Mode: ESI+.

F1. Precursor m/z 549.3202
(126.0190 203) <C5H4NO3+>
(199.1457 184) <C10H19N2O2+>
(208.0639 168) <C7H14NO4S+>
(227.1452 197) <C13H23OS+>
(317.2196 237)
(335.2356 999)
(336.2414 257)
(460.2529 406) <C26H38NO4S+>
(461.2564 283) <C23H41O7S+>
(478.2606 374) <C26H40NO5S+>
-> Best ion formula, uncertain: C26H49N2O8S+. Another ion of the same compound would help confirm this. (p = 0.66). Observed at 3.9 min.

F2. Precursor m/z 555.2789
(148.0029 999)
(150.0024 65) <C3H4NO6+>
(375.2302 108)
(393.2346 172)
(394.2368 83)
(411.2422 133)
(429.2556 172)
(482.2354 76)
(500.2515 59)
(518.2441 97)
-> Best ion formula, uncertain: C27H40N4NaO7+. Another ion of the same compound would help confirm this. (p = 0.52). Observed at 3.9 min.

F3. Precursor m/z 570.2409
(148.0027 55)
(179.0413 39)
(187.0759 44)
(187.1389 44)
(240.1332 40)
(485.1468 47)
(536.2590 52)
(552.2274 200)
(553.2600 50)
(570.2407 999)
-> Precursor loses H2O to 552.2274. Tentative formulas, best first: C30H37FN3O5S+ (69% of fragment height). Observed at 3.9 min.

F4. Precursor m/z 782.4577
(462.2683 237)
(480.2775 999)
(481.2844 287) <C23H45O8S+>
(498.2916 270)
(499.2883 105)
(516.2944 193)
(517.3011 124)
(533.3294 159)
(538.2809 320) <C28H44NO7S+>
(539.2858 154)
-> Best ion formula, uncertain: C41H68NO11S+. This scan alone may not settle the call. (p = 0.64). Observed at 4.2 min.
Ranked candidates for C41H67NO11S [M+H]+: CC(CCC(=O)NCCS(=O)(=O)O)C1CCC2C3C(OC4OC5OC6(C)CCC7C(C)CCC(C4C)C57OO6)CC4CC(O)CCC4(C)C3CC(O)C12C, p=9%; CC(CCC(=O)NCCS(=O)(=O)O)C1CCC2C3C(O)CC4CC(OC5OC6OC7(C)CCC8C(C)CCC(C5C)C68OO7)CCC4(C)C3CC(O)C12C, p=9%; CC(CCC(=O)NCCS(=O)(=O)O)C1CCC2C3C(O)C(O)C4CC(OC5OC6OC7(C)CCC8C(C)CCC(C5C)C68OO7)CCC4(C)C3CCC12C, p=7%; other, p=75%

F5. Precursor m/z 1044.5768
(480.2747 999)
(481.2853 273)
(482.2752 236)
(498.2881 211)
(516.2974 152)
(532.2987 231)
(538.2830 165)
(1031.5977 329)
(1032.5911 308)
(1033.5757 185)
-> Likely formula C26H43NO7S ([2M+NH4]+, ion C52H90N3O14S2+). Class: Steroids and steroid derivatives. Another ion of the same compound would help confirm this. (p = 0.83). Observed at 4.2 min.

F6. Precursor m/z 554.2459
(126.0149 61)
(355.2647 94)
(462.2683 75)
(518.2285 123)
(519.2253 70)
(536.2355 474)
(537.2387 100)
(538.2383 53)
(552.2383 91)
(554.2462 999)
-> Precursor loses H2O to 536.2355. Tentative formulas, best first: C27H42NO7P2+ (90% of fragment height). If right, neutral C27H41NO7P2, [M+H]+. Observed at 4.3 min.

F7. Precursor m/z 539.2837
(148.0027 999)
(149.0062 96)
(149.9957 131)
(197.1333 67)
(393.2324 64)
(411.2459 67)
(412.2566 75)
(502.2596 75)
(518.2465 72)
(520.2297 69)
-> Best ion formula, uncertain: C26H45NNaO7S+. The selected precursor is its M+1 isotope peak. (p = 0.60). Observed at 4.3 min.

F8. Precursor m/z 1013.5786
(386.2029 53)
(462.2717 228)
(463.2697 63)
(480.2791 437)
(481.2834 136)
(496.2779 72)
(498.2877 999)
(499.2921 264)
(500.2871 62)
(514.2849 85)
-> Best ion formula, uncertain: C52H89N2O13S2+. Another ion of the same compound would help confirm this. (p = 0.80). Observed at 4.3 min.

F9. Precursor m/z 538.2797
(126.0180 128) <C5H4NO3+>
(148.0048 999)
(177.1173 100)
(253.2018 85)
(395.2495 113)
(411.2487 174)
(502.2570 137)
(518.2163 114)
(520.2599 139)
(536.2429 103)
-> [M+Na]+ of C26H45NO7S; probably Taurocholic acid, CC(CCC(=O)NCCS(=O)(=O)O)C1CCC2C3C(O)CC4CC(O)CCC4(C)C3CC(O)C12C or a near isomer. Class: Steroids and steroid derivatives. (p = 0.83). Observed at 4.3 min.
Ranked candidates for C26H45NO7S [M+Na]+: Taurocholic acid, CC(CCC(=O)NCCS(=O)(=O)O)C1CCC2C3C(O)CC4CC(O)CCC4(C)C3CC(O)C12C, p=20%; CC(CC(O)C(=O)NCCS(=O)(=O)O)C1CCC2C3C(O)CC4CC(O)CCC4(C)C3CCC12C, p=8%; taurohyocholic acid, CC(CCC(=O)NCCS(=O)(=O)O)C1CCC2C3C(O)C(O)C4CC(O)CCC4(C)C3CCC12C, p=7%; CC(CCC(=O)NCCS(=O)(=O)O)C1CCC2C3(O)CCC4CC(O)CCC4(C)C3CC(O)C12C, p=6%; other, p=59%

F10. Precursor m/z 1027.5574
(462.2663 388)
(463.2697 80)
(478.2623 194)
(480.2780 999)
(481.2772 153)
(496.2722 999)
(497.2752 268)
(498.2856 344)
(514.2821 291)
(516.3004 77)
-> Best ion formula, uncertain: C52H87N2O14S2+. Another ion of the same compound would help confirm this. (p = 0.72). Observed at 4.4 min.

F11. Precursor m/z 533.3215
(126.0212 999) <C2H8NO3S+>
(148.0032 617)
(157.0988 156)
(159.1161 168) <C12H15+>
(161.1300 152)
(208.0618 384)
(335.2320 289) <C19H31N2O3+>
(353.2501 240)
(371.2555 182)
(480.2695 223)
-> [M+NH4]+ of C26H45NO7S; a weak lead is Taurocholic acid, CC(CCC(=O)NCCS(=O)(=O)O)C1CCC2C3C(O)CC4CC(O)CCC4(C)C3CC(O)C12C or something close to it. Class: Steroids and steroid derivatives. (p = 0.52). Observed at 4.4 min.
Ranked candidates for C26H45NO7S [M+NH4]+: taurohyocholic acid, CC(CCC(=O)NCCS(=O)(=O)O)C1CCC2C3C(O)C(O)C4CC(O)CCC4(C)C3CCC12C, p=14%; CC(CCC(=O)NCCS(=O)(=O)O)C1CCC2C3(O)CCC4CC(O)CCC4(C)C3CC(O)C12C, p=8%; CC(CCC(=O)NCCS(=O)(=O)O)C1CCC2C3C(O)CC4CC(O)CCC4(C)C3(O)CCC12C, p=4%; CC(CCC(=O)NCCS(=O)(=O)O)C1CCC2(O)C3C(O)CC4CC(O)CCC4(C)C3CCC12C, p=4%; Taurocholic acid, CC(CCC(=O)NCCS(=O)(=O)O)C1CCC2C3C(O)CC4CC(O)CCC4(C)C3CC(O)C12C, p=3%; other, p=67%

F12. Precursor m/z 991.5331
(126.0211 59) <C2H8NO3S+>
(460.2477 51)
(462.2599 69)
(478.2612 226)
(479.2670 77)
(480.2755 128)
(496.2712 999)
(497.2748 269)
(498.2868 432)
(499.2904 86)
-> Best ion formula, uncertain: C52H83N2O12S2+. Class: Steroids and steroid derivatives. Another ion of the same compound would help confirm this. (p = 0.84). Observed at 4.4 min.

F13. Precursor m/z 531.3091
(126.0223 999) <C2H8NO3S+>
(159.1165 265) <C12H15+>
(317.2225 214)
(335.2364 502)
(336.2394 230)
(337.2496 276)
(353.2448 221)
(460.2460 297)
(462.2579 326)
(478.2682 280)
-> Best ion formula, uncertain: C26H47N2O7S+. Class: Steroids and steroid derivatives. (p = 0.67). Observed at 4.4 min.
Ranked candidates for C26H43NO7S [M+NH4]+: CC(CCC(=O)NCCS(=O)(=O)O)C1CCC2C3C(=O)C(O)C4CC(O)CCC4(C)C3CCC12C (in silico), p=14%; other, p=86%

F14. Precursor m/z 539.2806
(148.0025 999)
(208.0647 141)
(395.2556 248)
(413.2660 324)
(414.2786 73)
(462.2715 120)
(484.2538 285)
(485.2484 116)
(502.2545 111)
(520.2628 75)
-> Best ion formula, uncertain: C26H45NNaO7S+. The selected precursor is its M+1 isotope peak. (p = 0.57). Observed at 4.7 min.

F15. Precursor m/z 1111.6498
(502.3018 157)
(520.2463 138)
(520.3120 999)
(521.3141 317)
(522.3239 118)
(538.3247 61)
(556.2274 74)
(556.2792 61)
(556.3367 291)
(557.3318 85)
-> Composition C58H99N2O14S2+; not identified further. Another ion of the same compound would help confirm this. Some main peaks are unassigned, so the spectrum may be mixed. Observed at 4.9 min.

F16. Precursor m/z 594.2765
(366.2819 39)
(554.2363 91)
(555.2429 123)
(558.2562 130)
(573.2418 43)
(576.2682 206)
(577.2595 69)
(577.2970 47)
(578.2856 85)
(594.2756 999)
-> Precursor loses H2O to 576.2682, 2 H2O to 558.2562. Observed at 4.9 min.

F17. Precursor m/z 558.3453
(126.0222 999) <C2H8NO3S+>
(159.1161 666) <C12H15+>
(161.1339 821)
(199.1488 455) <C15H19+>
(213.1618 494) <C16H21+>
(253.1956 500)
(269.1884 426) <C19H25O+>
(379.2988 641)
(397.3133 418)
(504.3152 996) <C29H46NO4S+>
-> Likely formula C29H51NO7S ([M+H]+, ion C29H52NO7S+). Class: Steroids and steroid derivatives. (p = 0.88). Observed at 4.9 min.
Ranked candidates for C29H51NO7S [M+H]+: CC(CCCC(C)C1CCC2C3C(O)CC4CC(O)CC(O)C4(C)C3CCC12C)C(=O)NCCS(=O)(=O)O, p=8%; CC(CCCC(C)C1CCC2C3C(O)CC4CC(O)CCC4(C)C3CC(O)C12C)C(=O)NCCS(=O)(=O)O, p=4%; other, p=88%

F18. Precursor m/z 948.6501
(412.2834 178)
(413.2872 61)
(430.2946 303)
(431.2980 86)
(448.3060 288) <C26H42NO5+>
(449.3093 80)
(466.3157 999)
(467.3191 285)
(483.3415 73) <C26H47N2O6+>
(931.6257 65) <C52H87N2O12+>
-> Best ion formula, uncertain: C52H90N3O12+. Another ion of the same compound would help confirm this. (p = 0.59). Observed at 5.0 min.

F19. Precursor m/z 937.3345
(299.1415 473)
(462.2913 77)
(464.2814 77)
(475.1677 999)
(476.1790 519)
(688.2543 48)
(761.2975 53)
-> Best ion formula, uncertain: C45H53N4O18+. (p = 0.71). Observed at 5.0 min.
Ranked candidates for C45H52N4O18 [M+H]+: Bilirubin diglucuronide, C=CC1=C(C)C(=Cc2[nH]c(Cc3[nH]c(C=C4NC(=O)C(C)=C4C=C)c(C)c3CCC(=O)OC3OC(C(=O)O)C(O)C(O)C3O)c(CCC(=O)OC3OC(C(=O)O)C(O)C(O)C3O)c2C)NC1=O, p=22%; other, p=78%

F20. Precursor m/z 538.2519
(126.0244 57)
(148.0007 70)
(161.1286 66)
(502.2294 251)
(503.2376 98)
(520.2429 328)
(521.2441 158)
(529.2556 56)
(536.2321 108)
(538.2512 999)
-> Precursor loses H2O to 520.2429, 2 H2O to 502.2294. Tentative formulas, best first: C30H34F2N3O4+ (80% of fragment height); C27H35F3N3O5+ (80% of fragment height). Observed at 5.1 min.

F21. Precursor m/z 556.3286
(159.1154 426) <C12H15+>
(225.1670 310) <C14H25S+>
(241.1971 334)
(253.1924 305) <C19H25+>
(267.2106 909) <C20H27+>
(349.2888 594)
(377.2827 999) <C27H37O+>
(378.2829 374)
(502.2949 846)
(503.2947 336)
-> Likely formula C29H49NO7S ([M+H]+, ion C29H50NO7S+). Class: Steroids and steroid derivatives. (p = 0.72). Observed at 5.1 min.
Ranked candidates for C29H49NO7S [M+H]+: CC(=CCCC(C)C1CCC2C3C(O)CC4CC(O)CCC4(C)C3CC(O)C12C)C(=O)NCCS(=O)(=O)O (in silico), p=12%; other, p=88%

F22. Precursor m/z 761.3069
(136.0781 38)
(145.0627 37)
(184.0739 124)
(299.1395 999) <C17H19N2O3+>
(300.1416 232)
(301.1432 57)
(475.1703 443)
(476.1704 73) <C27H26NO7+>
(477.1799 74)
(727.3602 36)
-> [M+H]+ of C39H44N4O12; a weak lead is Bilirubin glucuronide, C=CC1=C(C)C(=Cc2[nH]c(Cc3[nH]c(C=C4NC(=O)C(C)=C4C=C)c(C)c3CCC(=O)O)c(CCC(=O)OC3OC(C(=O)O)C(O)C(O)C3O)c2C)NC1=O or something close to it. Class: Tetrapyrroles and derivatives. (p = 0.52). Observed at 5.4 min.
Ranked candidates for C39H44N4O12 [M+H]+: Bilirubin glucuronide, C=CC1=C(C)C(=Cc2[nH]c(Cc3[nH]c(C=C4NC(=O)C(C)=C4C=C)c(C)c3CCC(=O)O)c(CCC(=O)OC3OC(C(=O)O)C(O)C(O)C3O)c2C)NC1=O, p=23%; mono(glucosyluronic acid)bilirubin, C=CC1=C(C)C(=Cc2[nH]c(Cc3[nH]c(C=C4NC(=O)C(C)=C4C=C)c(C)c3CCC(=O)OC3OC(C(=O)O)C(O)C(O)C3O)c(CCC(=O)O)c2C)NC1=O, p=21%; C=CC1=C(C)C(=Cc2[nH]c(Cc3[nH]c(C=C4NC(=O)C(C)=C4C=C)c(C)c3CCC(=O)O)c(CCC(=O)OC3C(O)C(O)OC(C(=O)O)C3O)c2C)NC1=O, p=3%; C=CC1=C(C)C(=Cc2[nH]c(Cc3[nH]c(C=C4NC(=O)C(C)=C4C=C)c(C)c3CCC(=O)O)c(CCC(=O)OC3C(O)OC(C(=O)O)C(O)C3O)c2C)NC1=O, p=3%; other, p=50%

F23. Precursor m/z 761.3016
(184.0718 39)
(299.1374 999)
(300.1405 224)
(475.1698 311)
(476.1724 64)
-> [M+H]+ of C39H44N4O12; a weak lead is Bilirubin glucuronide, C=CC1=C(C)C(=Cc2[nH]c(Cc3[nH]c(C=C4NC(=O)C(C)=C4C=C)c(C)c3CCC(=O)O)c(CCC(=O)OC3OC(C(=O)O)C(O)C(O)C3O)c2C)NC1=O or something close to it. Class: Tetrapyrroles and derivatives. (p = 0.53). Observed at 5.7 min.
Ranked candidates for C39H44N4O12 [M+H]+: Bilirubin glucuronide, C=CC1=C(C)C(=Cc2[nH]c(Cc3[nH]c(C=C4NC(=O)C(C)=C4C=C)c(C)c3CCC(=O)O)c(CCC(=O)OC3OC(C(=O)O)C(O)C(O)C3O)c2C)NC1=O, p=23%; mono(glucosyluronic acid)bilirubin, C=CC1=C(C)C(=Cc2[nH]c(Cc3[nH]c(C=C4NC(=O)C(C)=C4C=C)c(C)c3CCC(=O)OC3OC(C(=O)O)C(O)C(O)C3O)c(CCC(=O)O)c2C)NC1=O, p=21%; C=CC1=C(C)C(=Cc2[nH]c(Cc3[nH]c(C=C4NC(=O)C(C)=C4C=C)c(C)c3CCC(=O)O)c(CCC(=O)OC3C(O)C(O)OC(C(=O)O)C3O)c2C)NC1=O, p=3%; C=CC1=C(C)C(=Cc2[nH]c(Cc3[nH]c(C=C4NC(=O)C(C)=C4C=C)c(C)c3CCC(=O)O)c(CCC(=O)OC3C(O)OC(C(=O)O)C(O)C3O)c2C)NC1=O, p=3%; other, p=50%

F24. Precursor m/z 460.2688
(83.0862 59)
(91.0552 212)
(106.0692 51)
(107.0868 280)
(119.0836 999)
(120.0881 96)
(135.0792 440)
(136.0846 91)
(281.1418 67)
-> Fragments with one fitting formula: 107.0868 C8H11+, 83.0862 C6H11+. Observed at 6.0 min.

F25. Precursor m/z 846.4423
(119.0860 999) <C9H11+>
(120.0896 97)
(135.0794 239) <C9H11O+>
(147.0646 94) <C6H11O4+>
(281.1418 326)
(282.1452 56)
(295.1152 44) <C15H19O6+>
(415.2113 799) <C24H31O6+>
(416.2167 209)
(437.1950 172) <C26H29O6+>
-> Best ion formula, uncertain: C48H64NO12+. Another ion of the same compound would help confirm this. (p = 0.74). Observed at 6.0 min.

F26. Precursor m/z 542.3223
(86.0956 44) <C5H12N+>
(91.0322 57)
(104.1015 131)
(105.1081 61)
(146.9821 68)
(184.0718 999) <C5H15NO4P+>
(185.0660 60)
(186.0735 53)
(467.2898 46) <C26H44O5P+>
(481.2430 106)
-> Tentatively the lipid LPC 20:5 (C28H48NO7P, [M+H]+). This scan alone may not settle the call. (p = 0.65). Observed at 6.2 min.

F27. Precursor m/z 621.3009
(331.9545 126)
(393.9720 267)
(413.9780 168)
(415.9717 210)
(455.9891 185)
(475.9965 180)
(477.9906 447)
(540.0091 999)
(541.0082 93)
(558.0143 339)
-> Composition C29H50O12P+; not identified further. This scan alone may not settle the call. Some main peaks are unassigned, so the spectrum may be mixed. Observed at 6.3 min.

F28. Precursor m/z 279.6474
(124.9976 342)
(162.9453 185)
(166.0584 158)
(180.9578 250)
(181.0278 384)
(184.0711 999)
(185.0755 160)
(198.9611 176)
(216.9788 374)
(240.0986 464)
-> Not annotated. Observed at 6.3 min.

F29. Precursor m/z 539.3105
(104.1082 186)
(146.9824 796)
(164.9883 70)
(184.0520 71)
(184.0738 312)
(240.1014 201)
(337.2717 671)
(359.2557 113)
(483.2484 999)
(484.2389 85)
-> Precursor loses C4H8 to 483.2484. Fragments with one fitting formula: 104.1082 C5H14NO+. Observed at 6.4 min.

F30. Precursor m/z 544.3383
(86.0947 62)
(104.1051 151)
(124.9995 55) <C2H6O4P+>
(146.9807 69)
(184.0722 999) <C5H15NO4P+>
(185.0763 67)
(338.2780 24)
(483.2450 111)
(484.2525 58)
(544.3393 31) <precursor>
-> Likely the lipid LPC 20:4 (C28H50NO7P, [M+H]+). (p = 0.87). Observed at 6.4 min.

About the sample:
Organism or sample type: Mus musculus
Acquired on: maXis
Sample: method: C18 reverse phase, ESI positive, maXis Impact HD; health: healthy; treatment: gavage of Glycocholic acid; material: gall bladder; extract: methanol-water (7:3); background: antibiotic treated (ampicillin, vancomycin, neomycin, metronidazole)
Project: Antibiotic Mice All Tissue
